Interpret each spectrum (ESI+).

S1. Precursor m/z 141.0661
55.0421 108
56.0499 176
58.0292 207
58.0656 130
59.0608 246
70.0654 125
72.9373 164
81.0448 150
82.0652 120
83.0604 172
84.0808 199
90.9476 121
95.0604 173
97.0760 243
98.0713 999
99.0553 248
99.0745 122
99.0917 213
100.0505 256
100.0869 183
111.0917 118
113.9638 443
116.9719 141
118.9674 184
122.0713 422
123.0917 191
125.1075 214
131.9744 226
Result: C6H9N2O2+; most likely C6H8N2O2 as [M+H]+. No structure assigned. Some main peaks are unassigned, so the spectrum may be mixed. RT = 461 s

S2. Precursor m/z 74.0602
56.0499 448 C3H6N+ (loss of H2O)
57.0339 28 C3H5O+ (loss of NH3)
57.0451 19
57.0533 20
58.0292 20 C2H4NO+ (loss of CH4)
74.0603 999 C3H8NO+ precursor
Result: Tentative composition C3H8NO+. (p = 0.89). RT = 461 s.
Structure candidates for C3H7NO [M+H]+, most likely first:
2-aminoprop-2-en-1-ol, C=C(N)CO, p=15%
N-Methylacetamide, CNC(C)=O, p=11%
Propanamide, CCC(N)=O, p=9%
3-aminoprop-2-en-1-ol, NC=CCO, p=8%
Aminoacetone, CC(=O)CN, p=7%
other, p=50%

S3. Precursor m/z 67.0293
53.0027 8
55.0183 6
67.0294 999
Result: Composition C3H3N2+; not identified further. Possibly formed in the source. RT = 461 s

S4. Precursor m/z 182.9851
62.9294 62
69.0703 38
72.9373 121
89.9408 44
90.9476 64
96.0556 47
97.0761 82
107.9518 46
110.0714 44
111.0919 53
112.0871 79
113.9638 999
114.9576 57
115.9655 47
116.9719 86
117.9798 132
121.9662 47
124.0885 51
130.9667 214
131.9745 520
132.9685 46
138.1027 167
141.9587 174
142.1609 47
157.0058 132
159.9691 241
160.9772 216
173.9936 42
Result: Reads as inorganic or metal-containing ion. (p = 0.80). RT = 463 s

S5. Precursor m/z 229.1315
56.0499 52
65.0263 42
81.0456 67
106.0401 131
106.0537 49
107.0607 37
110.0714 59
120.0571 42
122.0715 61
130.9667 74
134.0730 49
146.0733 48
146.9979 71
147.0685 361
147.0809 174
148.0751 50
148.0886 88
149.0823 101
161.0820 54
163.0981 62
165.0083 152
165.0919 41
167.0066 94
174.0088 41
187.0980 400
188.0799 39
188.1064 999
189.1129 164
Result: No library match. No confident formula. By mass alone: 81.0456 C4H5N2+, 56.0499 C3H6N+. RT = 464 s

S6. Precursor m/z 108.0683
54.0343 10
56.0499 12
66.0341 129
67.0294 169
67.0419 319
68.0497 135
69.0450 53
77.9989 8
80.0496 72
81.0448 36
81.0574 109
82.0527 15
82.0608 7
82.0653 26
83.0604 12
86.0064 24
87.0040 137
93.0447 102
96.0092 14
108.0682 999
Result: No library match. No confident formula. Mass differences fit HCN to 81.0574. By mass alone: 93.0447 C5H5N2+, 81.0448 C4H5N2+, 80.0496 C5H6N+, 69.0450 C3H5N2+, 68.0497 C4H6N+, 67.0294 C3H3N2+, 66.0341 C4H4N+. RT = 464 s

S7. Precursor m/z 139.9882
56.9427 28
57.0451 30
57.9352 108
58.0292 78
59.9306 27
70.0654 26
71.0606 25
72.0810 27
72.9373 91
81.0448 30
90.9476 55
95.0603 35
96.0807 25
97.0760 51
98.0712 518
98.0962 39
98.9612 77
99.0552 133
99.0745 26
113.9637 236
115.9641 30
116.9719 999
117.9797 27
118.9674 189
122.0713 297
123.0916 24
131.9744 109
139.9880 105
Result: Reads as inorganic or metal-containing ion. This scan alone may not settle the call. (p = 0.78). RT = 466 s

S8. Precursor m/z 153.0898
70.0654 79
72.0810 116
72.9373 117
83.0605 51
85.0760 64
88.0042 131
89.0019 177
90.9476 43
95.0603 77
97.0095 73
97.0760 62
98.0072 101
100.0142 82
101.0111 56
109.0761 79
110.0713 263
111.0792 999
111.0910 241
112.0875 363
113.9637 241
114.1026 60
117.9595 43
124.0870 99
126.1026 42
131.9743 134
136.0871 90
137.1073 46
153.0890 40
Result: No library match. No confident formula. Mass differences fit C2H2O to 111.0792. By mass alone: 109.0761 C6H9N2+, 97.0760 C5H9N2+, 95.0603 C5H7N2+, 85.0760 C4H9N2+, 83.0605 C4H7N2+, 72.0810 C4H10N+. RT = 467 s

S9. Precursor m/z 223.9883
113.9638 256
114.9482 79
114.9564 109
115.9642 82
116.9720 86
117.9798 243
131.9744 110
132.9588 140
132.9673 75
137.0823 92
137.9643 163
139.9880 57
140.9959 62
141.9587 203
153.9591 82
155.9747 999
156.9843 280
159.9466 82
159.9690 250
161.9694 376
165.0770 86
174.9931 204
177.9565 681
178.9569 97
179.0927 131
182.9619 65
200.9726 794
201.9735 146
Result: Reads as inorganic or metal-containing ion. (p = 0.80). RT = 467 s

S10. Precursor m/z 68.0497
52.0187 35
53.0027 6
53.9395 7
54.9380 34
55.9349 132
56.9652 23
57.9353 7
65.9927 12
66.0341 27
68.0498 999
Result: Composition C4H6N+; not identified further. This scan alone may not settle the call. RT = 468 s

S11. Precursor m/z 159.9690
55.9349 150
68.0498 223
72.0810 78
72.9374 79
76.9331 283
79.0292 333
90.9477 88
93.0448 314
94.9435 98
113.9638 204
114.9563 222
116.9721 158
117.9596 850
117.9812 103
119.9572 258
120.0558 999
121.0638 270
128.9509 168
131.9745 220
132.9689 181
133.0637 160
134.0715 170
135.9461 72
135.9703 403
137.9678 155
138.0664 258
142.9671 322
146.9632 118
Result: Reads as inorganic or metal-containing ion. This scan alone may not settle the call. (p = 0.78). RT = 468 s

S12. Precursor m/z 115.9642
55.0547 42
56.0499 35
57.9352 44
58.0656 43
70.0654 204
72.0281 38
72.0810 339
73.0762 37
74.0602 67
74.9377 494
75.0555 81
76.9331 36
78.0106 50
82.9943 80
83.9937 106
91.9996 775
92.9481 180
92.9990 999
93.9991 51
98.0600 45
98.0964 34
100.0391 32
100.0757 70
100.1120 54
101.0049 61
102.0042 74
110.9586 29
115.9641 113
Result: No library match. No confident formula. RT = 468 s

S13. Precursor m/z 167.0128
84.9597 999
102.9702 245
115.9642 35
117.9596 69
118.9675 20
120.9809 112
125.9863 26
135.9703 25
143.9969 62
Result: Reads as inorganic or metal-containing ion. (p = 0.80). RT = 469 s

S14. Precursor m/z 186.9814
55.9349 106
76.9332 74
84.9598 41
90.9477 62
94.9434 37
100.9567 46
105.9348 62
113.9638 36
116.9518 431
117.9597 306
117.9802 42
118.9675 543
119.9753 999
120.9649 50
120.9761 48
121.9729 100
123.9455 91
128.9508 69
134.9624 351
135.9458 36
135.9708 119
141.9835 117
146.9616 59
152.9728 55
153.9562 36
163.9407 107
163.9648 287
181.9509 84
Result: Reads as inorganic or metal-containing ion. (p = 0.80). RT = 470 s

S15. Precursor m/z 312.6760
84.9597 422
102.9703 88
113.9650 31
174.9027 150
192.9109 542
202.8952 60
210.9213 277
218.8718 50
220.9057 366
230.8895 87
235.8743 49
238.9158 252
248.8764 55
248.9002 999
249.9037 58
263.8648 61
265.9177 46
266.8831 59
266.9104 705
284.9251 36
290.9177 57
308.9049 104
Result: Reads as inorganic or metal-containing ion. (p = 0.80). RT = 471 s

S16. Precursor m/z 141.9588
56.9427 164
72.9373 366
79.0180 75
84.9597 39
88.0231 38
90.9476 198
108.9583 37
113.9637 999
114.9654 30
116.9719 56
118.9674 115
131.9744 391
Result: Reads as inorganic or metal-containing ion. (p = 0.80). RT = 471 s

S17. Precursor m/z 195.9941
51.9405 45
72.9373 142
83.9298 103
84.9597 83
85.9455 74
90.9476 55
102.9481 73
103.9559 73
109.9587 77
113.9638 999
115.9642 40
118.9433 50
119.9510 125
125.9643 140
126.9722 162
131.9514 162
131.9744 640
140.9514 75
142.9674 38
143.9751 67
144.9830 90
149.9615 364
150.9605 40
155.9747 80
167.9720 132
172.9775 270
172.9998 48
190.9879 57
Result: Reads as inorganic or metal-containing ion. (p = 0.80). RT = 472 s

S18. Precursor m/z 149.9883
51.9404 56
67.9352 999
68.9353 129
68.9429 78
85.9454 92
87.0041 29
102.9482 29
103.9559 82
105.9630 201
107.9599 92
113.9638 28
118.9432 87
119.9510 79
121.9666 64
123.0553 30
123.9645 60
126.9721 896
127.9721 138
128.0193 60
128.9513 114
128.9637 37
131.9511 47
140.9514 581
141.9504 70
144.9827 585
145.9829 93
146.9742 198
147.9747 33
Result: Reads as inorganic or metal-containing ion. (p = 0.80). RT = 472 s

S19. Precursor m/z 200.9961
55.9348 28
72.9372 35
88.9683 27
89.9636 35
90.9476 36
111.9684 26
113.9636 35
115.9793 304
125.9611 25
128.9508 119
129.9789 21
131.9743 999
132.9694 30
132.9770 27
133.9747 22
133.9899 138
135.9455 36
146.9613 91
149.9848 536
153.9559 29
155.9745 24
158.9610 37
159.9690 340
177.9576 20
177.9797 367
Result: Reads as inorganic or metal-containing ion. (p = 0.80). RT = 473 s

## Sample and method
Organism: Mus musculus
MS platform: Q-Exactive
Study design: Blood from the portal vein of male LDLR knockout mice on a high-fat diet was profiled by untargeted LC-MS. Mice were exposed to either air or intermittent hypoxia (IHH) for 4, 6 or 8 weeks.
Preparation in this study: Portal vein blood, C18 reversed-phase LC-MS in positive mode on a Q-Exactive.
Material: portal vein blood
Medium: high-fat diet
Method: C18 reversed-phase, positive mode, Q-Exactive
Treatment: air (control)
Latitude and longitude as deposited: 32.84 N, 117.26 W
Genotype: LDLR knockout
Time: 8 weeks
Project: Mouse Blood Metabolites
